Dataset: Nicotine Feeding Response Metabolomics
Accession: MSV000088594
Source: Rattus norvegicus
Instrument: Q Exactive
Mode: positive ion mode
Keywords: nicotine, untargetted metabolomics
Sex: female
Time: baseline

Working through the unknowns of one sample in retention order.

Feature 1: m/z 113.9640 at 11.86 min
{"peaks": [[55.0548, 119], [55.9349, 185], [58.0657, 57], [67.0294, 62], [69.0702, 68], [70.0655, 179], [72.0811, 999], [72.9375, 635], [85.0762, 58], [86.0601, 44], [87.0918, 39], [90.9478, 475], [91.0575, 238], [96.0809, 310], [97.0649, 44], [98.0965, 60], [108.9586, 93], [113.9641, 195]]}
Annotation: Reads as iron adduct ion (FeC2H4NO+). A better scan would help confirm this. Estimated probability 0.95.

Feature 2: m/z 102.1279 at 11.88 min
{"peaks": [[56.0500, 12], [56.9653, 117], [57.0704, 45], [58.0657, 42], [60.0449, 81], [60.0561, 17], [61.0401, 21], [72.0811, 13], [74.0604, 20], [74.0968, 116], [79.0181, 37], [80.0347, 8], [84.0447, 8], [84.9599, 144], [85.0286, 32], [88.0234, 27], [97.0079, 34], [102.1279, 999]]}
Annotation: Likely formula C6H15N ([M+H]+, ion C6H16N+).

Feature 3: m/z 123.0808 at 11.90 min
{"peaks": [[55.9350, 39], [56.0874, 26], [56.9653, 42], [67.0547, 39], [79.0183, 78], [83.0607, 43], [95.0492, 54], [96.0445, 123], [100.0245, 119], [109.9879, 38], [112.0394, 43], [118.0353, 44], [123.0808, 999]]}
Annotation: Likely formula C8H10O ([M+H]+, ion C8H11O+).
